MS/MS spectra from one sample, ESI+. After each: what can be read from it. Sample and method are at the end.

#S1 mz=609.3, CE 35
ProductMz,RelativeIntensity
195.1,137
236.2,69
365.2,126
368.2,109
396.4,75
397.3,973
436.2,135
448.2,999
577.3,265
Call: [M+H]+ of C33H40N2O9; best candidate, uncertain: Reserpine, COC(=O)C1C2CC3c4[nH]c5cc(OC)ccc5c4CCN3CC2CC(OC(=O)c2cc(OC)c(OC)c(OC)c2)C1OC. The call may need more than this one scan. RT = 5.3 min.
Possible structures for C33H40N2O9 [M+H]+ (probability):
- Reserpine, COC(=O)C1C2CC3c4[nH]c5cc(OC)ccc5c4CCN3CC2CC(OC(=O)c2cc(OC)c(OC)c(OC)c2)C1OC: 0.52
- Methoserpidine, COC(=O)C1C2CC3c4[nH]c5ccc(OC)cc5c4CCN3CC2CC(OC(=O)c2cc(OC)c(OC)c(OC)c2)C1OC: 0.07
- something else: 0.41

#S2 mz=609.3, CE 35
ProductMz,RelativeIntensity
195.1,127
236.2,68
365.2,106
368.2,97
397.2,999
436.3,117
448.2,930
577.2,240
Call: [M+H]+ of C33H40N2O9; best candidate, uncertain: Reserpine, COC(=O)C1C2CC3c4[nH]c5cc(OC)ccc5c4CCN3CC2CC(OC(=O)c2cc(OC)c(OC)c(OC)c2)C1OC. The call may need more than this one scan. RT = 5.4 min.
Possible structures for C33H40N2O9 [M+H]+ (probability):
- Reserpine, COC(=O)C1C2CC3c4[nH]c5cc(OC)ccc5c4CCN3CC2CC(OC(=O)c2cc(OC)c(OC)c(OC)c2)C1OC: 0.51
- Methoserpidine, COC(=O)C1C2CC3c4[nH]c5ccc(OC)cc5c4CCN3CC2CC(OC(=O)c2cc(OC)c(OC)c(OC)c2)C1OC: 0.07
- something else: 0.42

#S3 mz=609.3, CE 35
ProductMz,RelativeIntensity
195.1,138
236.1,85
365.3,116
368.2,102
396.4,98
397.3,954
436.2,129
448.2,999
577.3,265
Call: [M+H]+ of C33H40N2O9; best candidate, uncertain: Reserpine, COC(=O)C1C2CC3c4[nH]c5cc(OC)ccc5c4CCN3CC2CC(OC(=O)c2cc(OC)c(OC)c(OC)c2)C1OC. The call may need more than this one scan. RT = 5.4 min.
Possible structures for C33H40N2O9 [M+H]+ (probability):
- Reserpine, COC(=O)C1C2CC3c4[nH]c5cc(OC)ccc5c4CCN3CC2CC(OC(=O)c2cc(OC)c(OC)c(OC)c2)C1OC: 0.52
- Methoserpidine, COC(=O)C1C2CC3c4[nH]c5ccc(OC)cc5c4CCN3CC2CC(OC(=O)c2cc(OC)c(OC)c(OC)c2)C1OC: 0.07
- something else: 0.41

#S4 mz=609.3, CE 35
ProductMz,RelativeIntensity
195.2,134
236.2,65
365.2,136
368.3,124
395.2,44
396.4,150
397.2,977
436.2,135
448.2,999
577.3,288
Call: Best ion formula, uncertain: C33H41N2O9+. The call may need more than this one scan. RT = 5.4 min.
Possible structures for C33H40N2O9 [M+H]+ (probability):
- Reserpine, COC(=O)C1C2CC3c4[nH]c5cc(OC)ccc5c4CCN3CC2CC(OC(=O)c2cc(OC)c(OC)c(OC)c2)C1OC: 0.51
- Methoserpidine, COC(=O)C1C2CC3c4[nH]c5ccc(OC)cc5c4CCN3CC2CC(OC(=O)c2cc(OC)c(OC)c(OC)c2)C1OC: 0.06
- something else: 0.43

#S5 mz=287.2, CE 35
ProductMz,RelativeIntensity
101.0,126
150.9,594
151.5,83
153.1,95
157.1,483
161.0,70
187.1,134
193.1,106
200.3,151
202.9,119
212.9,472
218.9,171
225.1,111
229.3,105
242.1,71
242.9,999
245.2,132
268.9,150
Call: Best ion formula, uncertain: C18H23O3+. The call may need more than this one scan. RT = 5.5 min

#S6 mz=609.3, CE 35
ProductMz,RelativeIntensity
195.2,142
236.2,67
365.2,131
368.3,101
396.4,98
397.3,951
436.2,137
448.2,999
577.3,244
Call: Best ion formula, uncertain: C33H41N2O9+. The call may need more than this one scan. RT = 5.6 min.
Possible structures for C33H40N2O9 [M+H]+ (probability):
- Reserpine, COC(=O)C1C2CC3c4[nH]c5cc(OC)ccc5c4CCN3CC2CC(OC(=O)c2cc(OC)c(OC)c(OC)c2)C1OC: 0.51
- Methoserpidine, COC(=O)C1C2CC3c4[nH]c5ccc(OC)cc5c4CCN3CC2CC(OC(=O)c2cc(OC)c(OC)c(OC)c2)C1OC: 0.06
- something else: 0.43

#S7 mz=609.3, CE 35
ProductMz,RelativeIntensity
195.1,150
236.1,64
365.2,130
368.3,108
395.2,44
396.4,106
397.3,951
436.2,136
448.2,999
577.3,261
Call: Best ion formula, uncertain: C33H41N2O9+. The call may need more than this one scan. RT = 5.7 min.
Possible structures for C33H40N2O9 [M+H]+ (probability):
- Reserpine, COC(=O)C1C2CC3c4[nH]c5cc(OC)ccc5c4CCN3CC2CC(OC(=O)c2cc(OC)c(OC)c(OC)c2)C1OC: 0.57
- Methoserpidine, COC(=O)C1C2CC3c4[nH]c5ccc(OC)cc5c4CCN3CC2CC(OC(=O)c2cc(OC)c(OC)c(OC)c2)C1OC: 0.07
- something else: 0.36

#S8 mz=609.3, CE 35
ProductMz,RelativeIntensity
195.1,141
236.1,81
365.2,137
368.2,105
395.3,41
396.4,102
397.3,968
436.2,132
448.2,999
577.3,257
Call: [M+H]+ of C33H40N2O9; best candidate, uncertain: Reserpine, COC(=O)C1C2CC3c4[nH]c5cc(OC)ccc5c4CCN3CC2CC(OC(=O)c2cc(OC)c(OC)c(OC)c2)C1OC. The call may need more than this one scan. RT = 5.7 min.
Possible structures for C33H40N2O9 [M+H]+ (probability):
- Reserpine, COC(=O)C1C2CC3c4[nH]c5cc(OC)ccc5c4CCN3CC2CC(OC(=O)c2cc(OC)c(OC)c(OC)c2)C1OC: 0.51
- Methoserpidine, COC(=O)C1C2CC3c4[nH]c5ccc(OC)cc5c4CCN3CC2CC(OC(=O)c2cc(OC)c(OC)c(OC)c2)C1OC: 0.07
- something else: 0.42

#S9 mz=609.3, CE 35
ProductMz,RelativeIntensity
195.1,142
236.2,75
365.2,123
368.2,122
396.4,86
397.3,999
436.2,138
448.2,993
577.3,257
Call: Best ion formula, uncertain: C33H41N2O9+. The call may need more than this one scan. RT = 5.7 min

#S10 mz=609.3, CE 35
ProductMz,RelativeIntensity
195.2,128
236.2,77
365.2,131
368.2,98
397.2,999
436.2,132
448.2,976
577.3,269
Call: [M+H]+ of C33H40N2O9; best candidate, uncertain: Reserpine, COC(=O)C1C2CC3c4[nH]c5cc(OC)ccc5c4CCN3CC2CC(OC(=O)c2cc(OC)c(OC)c(OC)c2)C1OC. The call may need more than this one scan. RT = 5.8 min.
Possible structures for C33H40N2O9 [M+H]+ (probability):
- Reserpine, COC(=O)C1C2CC3c4[nH]c5cc(OC)ccc5c4CCN3CC2CC(OC(=O)c2cc(OC)c(OC)c(OC)c2)C1OC: 0.51
- Methoserpidine, COC(=O)C1C2CC3c4[nH]c5ccc(OC)cc5c4CCN3CC2CC(OC(=O)c2cc(OC)c(OC)c(OC)c2)C1OC: 0.07
- something else: 0.42

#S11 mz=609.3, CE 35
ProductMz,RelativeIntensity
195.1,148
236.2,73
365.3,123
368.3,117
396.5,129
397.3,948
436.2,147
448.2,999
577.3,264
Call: Best ion formula, uncertain: C33H41N2O9+. The call may need more than this one scan. RT = 5.8 min

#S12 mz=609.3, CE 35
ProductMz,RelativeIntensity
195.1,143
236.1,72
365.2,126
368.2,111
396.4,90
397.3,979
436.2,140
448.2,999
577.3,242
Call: Best ion formula, uncertain: C33H41N2O9+. The call may need more than this one scan. RT = 5.8 min

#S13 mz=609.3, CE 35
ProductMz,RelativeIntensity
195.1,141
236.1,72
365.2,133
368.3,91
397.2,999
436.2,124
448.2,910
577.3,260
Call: Best ion formula, uncertain: C33H41N2O9+. The call may need more than this one scan. RT = 5.8 min.
Possible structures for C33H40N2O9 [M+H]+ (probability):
- Reserpine, COC(=O)C1C2CC3c4[nH]c5cc(OC)ccc5c4CCN3CC2CC(OC(=O)c2cc(OC)c(OC)c(OC)c2)C1OC: 0.57
- Methoserpidine, COC(=O)C1C2CC3c4[nH]c5ccc(OC)cc5c4CCN3CC2CC(OC(=O)c2cc(OC)c(OC)c(OC)c2)C1OC: 0.07
- something else: 0.36

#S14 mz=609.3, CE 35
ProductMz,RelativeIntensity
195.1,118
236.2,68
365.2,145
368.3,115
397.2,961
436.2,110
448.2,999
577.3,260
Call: Best ion formula, uncertain: C33H41N2O9+. The call may need more than this one scan. RT = 5.9 min.
Possible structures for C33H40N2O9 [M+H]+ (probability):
- Reserpine, COC(=O)C1C2CC3c4[nH]c5cc(OC)ccc5c4CCN3CC2CC(OC(=O)c2cc(OC)c(OC)c(OC)c2)C1OC: 0.51
- Methoserpidine, COC(=O)C1C2CC3c4[nH]c5ccc(OC)cc5c4CCN3CC2CC(OC(=O)c2cc(OC)c(OC)c(OC)c2)C1OC: 0.06
- something else: 0.43

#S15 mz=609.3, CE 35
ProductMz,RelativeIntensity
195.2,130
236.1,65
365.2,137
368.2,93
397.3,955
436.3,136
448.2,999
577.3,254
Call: [M+H]+ of C33H40N2O9; best candidate, uncertain: Reserpine, COC(=O)C1C2CC3c4[nH]c5cc(OC)ccc5c4CCN3CC2CC(OC(=O)c2cc(OC)c(OC)c(OC)c2)C1OC. The call may need more than this one scan. RT = 5.9 min.
Possible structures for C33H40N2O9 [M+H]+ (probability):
- Reserpine, COC(=O)C1C2CC3c4[nH]c5cc(OC)ccc5c4CCN3CC2CC(OC(=O)c2cc(OC)c(OC)c(OC)c2)C1OC: 0.50
- Methoserpidine, COC(=O)C1C2CC3c4[nH]c5ccc(OC)cc5c4CCN3CC2CC(OC(=O)c2cc(OC)c(OC)c(OC)c2)C1OC: 0.07
- something else: 0.43

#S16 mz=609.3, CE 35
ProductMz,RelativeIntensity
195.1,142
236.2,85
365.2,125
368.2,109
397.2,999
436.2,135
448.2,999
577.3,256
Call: [M+H]+ of C33H40N2O9; best candidate, uncertain: Reserpine, COC(=O)C1C2CC3c4[nH]c5cc(OC)ccc5c4CCN3CC2CC(OC(=O)c2cc(OC)c(OC)c(OC)c2)C1OC. The call may need more than this one scan. RT = 5.9 min.
Possible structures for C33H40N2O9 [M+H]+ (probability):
- Reserpine, COC(=O)C1C2CC3c4[nH]c5cc(OC)ccc5c4CCN3CC2CC(OC(=O)c2cc(OC)c(OC)c(OC)c2)C1OC: 0.51
- Methoserpidine, COC(=O)C1C2CC3c4[nH]c5ccc(OC)cc5c4CCN3CC2CC(OC(=O)c2cc(OC)c(OC)c(OC)c2)C1OC: 0.07
- something else: 0.42

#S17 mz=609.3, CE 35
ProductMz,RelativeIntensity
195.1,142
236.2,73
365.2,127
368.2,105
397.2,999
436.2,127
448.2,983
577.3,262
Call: [M+H]+ of C33H40N2O9; best candidate, uncertain: Reserpine, COC(=O)C1C2CC3c4[nH]c5cc(OC)ccc5c4CCN3CC2CC(OC(=O)c2cc(OC)c(OC)c(OC)c2)C1OC. The call may need more than this one scan. RT = 5.9 min.
Possible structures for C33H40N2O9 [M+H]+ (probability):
- Reserpine, COC(=O)C1C2CC3c4[nH]c5cc(OC)ccc5c4CCN3CC2CC(OC(=O)c2cc(OC)c(OC)c(OC)c2)C1OC: 0.51
- Methoserpidine, COC(=O)C1C2CC3c4[nH]c5ccc(OC)cc5c4CCN3CC2CC(OC(=O)c2cc(OC)c(OC)c(OC)c2)C1OC: 0.07
- something else: 0.42

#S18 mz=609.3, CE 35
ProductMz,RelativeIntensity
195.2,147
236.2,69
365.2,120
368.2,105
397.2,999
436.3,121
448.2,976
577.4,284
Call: Best ion formula, uncertain: C33H41N2O9+. The call may need more than this one scan. RT = 6.0 min

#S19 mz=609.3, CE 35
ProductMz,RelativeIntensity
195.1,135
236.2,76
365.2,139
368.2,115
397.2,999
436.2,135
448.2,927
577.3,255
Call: [M+H]+ of C33H40N2O9; best candidate, uncertain: Reserpine, COC(=O)C1C2CC3c4[nH]c5cc(OC)ccc5c4CCN3CC2CC(OC(=O)c2cc(OC)c(OC)c(OC)c2)C1OC. The call may need more than this one scan. RT = 6.0 min.
Possible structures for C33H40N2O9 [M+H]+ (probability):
- Reserpine, COC(=O)C1C2CC3c4[nH]c5cc(OC)ccc5c4CCN3CC2CC(OC(=O)c2cc(OC)c(OC)c(OC)c2)C1OC: 0.53
- Methoserpidine, COC(=O)C1C2CC3c4[nH]c5ccc(OC)cc5c4CCN3CC2CC(OC(=O)c2cc(OC)c(OC)c(OC)c2)C1OC: 0.07
- something else: 0.40

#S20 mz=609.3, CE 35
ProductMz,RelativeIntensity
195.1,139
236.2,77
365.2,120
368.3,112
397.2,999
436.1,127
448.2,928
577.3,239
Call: Best ion formula, uncertain: C33H41N2O9+. The call may need more than this one scan. RT = 6.0 min.
Possible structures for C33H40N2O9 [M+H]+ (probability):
- Reserpine, COC(=O)C1C2CC3c4[nH]c5cc(OC)ccc5c4CCN3CC2CC(OC(=O)c2cc(OC)c(OC)c(OC)c2)C1OC: 0.57
- Methoserpidine, COC(=O)C1C2CC3c4[nH]c5ccc(OC)cc5c4CCN3CC2CC(OC(=O)c2cc(OC)c(OC)c(OC)c2)C1OC: 0.07
- something else: 0.36

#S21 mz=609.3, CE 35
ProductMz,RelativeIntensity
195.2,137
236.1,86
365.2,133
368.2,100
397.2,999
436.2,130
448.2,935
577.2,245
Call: Best ion formula, uncertain: C33H41N2O9+. The call may need more than this one scan. RT = 6.1 min.
Possible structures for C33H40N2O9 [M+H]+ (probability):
- Reserpine, COC(=O)C1C2CC3c4[nH]c5cc(OC)ccc5c4CCN3CC2CC(OC(=O)c2cc(OC)c(OC)c(OC)c2)C1OC: 0.51
- Methoserpidine, COC(=O)C1C2CC3c4[nH]c5ccc(OC)cc5c4CCN3CC2CC(OC(=O)c2cc(OC)c(OC)c(OC)c2)C1OC: 0.06
- something else: 0.43

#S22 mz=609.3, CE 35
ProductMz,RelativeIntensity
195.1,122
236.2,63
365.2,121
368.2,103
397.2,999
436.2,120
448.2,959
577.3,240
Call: Best ion formula, uncertain: C33H41N2O9+. The call may need more than this one scan. RT = 6.1 min.
Possible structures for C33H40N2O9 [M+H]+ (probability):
- Reserpine, COC(=O)C1C2CC3c4[nH]c5cc(OC)ccc5c4CCN3CC2CC(OC(=O)c2cc(OC)c(OC)c(OC)c2)C1OC: 0.51
- Methoserpidine, COC(=O)C1C2CC3c4[nH]c5ccc(OC)cc5c4CCN3CC2CC(OC(=O)c2cc(OC)c(OC)c(OC)c2)C1OC: 0.06
- something else: 0.43

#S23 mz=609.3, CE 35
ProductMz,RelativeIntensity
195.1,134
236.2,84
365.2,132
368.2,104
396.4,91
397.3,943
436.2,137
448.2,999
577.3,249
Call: [M+H]+ of C33H40N2O9; best candidate, uncertain: Reserpine, COC(=O)C1C2CC3c4[nH]c5cc(OC)ccc5c4CCN3CC2CC(OC(=O)c2cc(OC)c(OC)c(OC)c2)C1OC. The call may need more than this one scan. RT = 6.1 min.
Possible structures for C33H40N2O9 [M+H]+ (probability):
- Reserpine, COC(=O)C1C2CC3c4[nH]c5cc(OC)ccc5c4CCN3CC2CC(OC(=O)c2cc(OC)c(OC)c(OC)c2)C1OC: 0.53
- Methoserpidine, COC(=O)C1C2CC3c4[nH]c5ccc(OC)cc5c4CCN3CC2CC(OC(=O)c2cc(OC)c(OC)c(OC)c2)C1OC: 0.07
- something else: 0.40

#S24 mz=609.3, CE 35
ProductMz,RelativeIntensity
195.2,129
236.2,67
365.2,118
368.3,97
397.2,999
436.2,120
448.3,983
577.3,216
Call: [M+H]+ of C33H40N2O9; best candidate, uncertain: Reserpine, COC(=O)C1C2CC3c4[nH]c5cc(OC)ccc5c4CCN3CC2CC(OC(=O)c2cc(OC)c(OC)c(OC)c2)C1OC. The call may need more than this one scan. RT = 6.2 min.
Possible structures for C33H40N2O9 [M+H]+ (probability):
- Reserpine, COC(=O)C1C2CC3c4[nH]c5cc(OC)ccc5c4CCN3CC2CC(OC(=O)c2cc(OC)c(OC)c(OC)c2)C1OC: 0.51
- Methoserpidine, COC(=O)C1C2CC3c4[nH]c5ccc(OC)cc5c4CCN3CC2CC(OC(=O)c2cc(OC)c(OC)c(OC)c2)C1OC: 0.07
- something else: 0.42

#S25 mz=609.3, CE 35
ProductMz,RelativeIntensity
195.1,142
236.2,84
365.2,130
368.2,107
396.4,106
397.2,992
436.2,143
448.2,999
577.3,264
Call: Best ion formula, uncertain: C33H41N2O9+. The call may need more than this one scan. RT = 6.2 min.
Possible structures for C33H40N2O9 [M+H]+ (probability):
- Reserpine, COC(=O)C1C2CC3c4[nH]c5cc(OC)ccc5c4CCN3CC2CC(OC(=O)c2cc(OC)c(OC)c(OC)c2)C1OC: 0.51
- Methoserpidine, COC(=O)C1C2CC3c4[nH]c5ccc(OC)cc5c4CCN3CC2CC(OC(=O)c2cc(OC)c(OC)c(OC)c2)C1OC: 0.06
- something else: 0.43

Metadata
Study organism: Jatropha curcas
Mass spectrometer: LTQ-FT (Thermo Fisher Scientific)
Sample metadata: tissue: leaf; organism: Jatropha curcas; isolate: KDRI2022_MSR1_SSP003
Project: Jatropha curcas leaf metabolite analysis
Accession: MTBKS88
